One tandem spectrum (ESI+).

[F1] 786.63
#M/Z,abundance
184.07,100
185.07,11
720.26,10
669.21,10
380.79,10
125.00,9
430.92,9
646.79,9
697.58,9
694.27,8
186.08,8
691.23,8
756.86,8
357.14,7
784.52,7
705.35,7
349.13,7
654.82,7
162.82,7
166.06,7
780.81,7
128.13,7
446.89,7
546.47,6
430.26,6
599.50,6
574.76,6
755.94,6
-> Ion formula probably C45H89NO7P+. Retention 354 s.

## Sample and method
Organism listed for the study: Homo sapiens
Mass spectrometer: maXis
Preparation in this study: Samples extracted with ethyl acetate or methanol; analysed by LC-MS/MS on a maXis qTOF instrument.
Study design: Tandem MS dataset of lung samples from cystic fibrosis patients, extracted with ethyl acetate or methanol. The design compares the two extraction solvents across samples.
Clinical group: cystic fibrosis
Extract: methanol
Dataset: Lung cysticFibrosis tandemMS
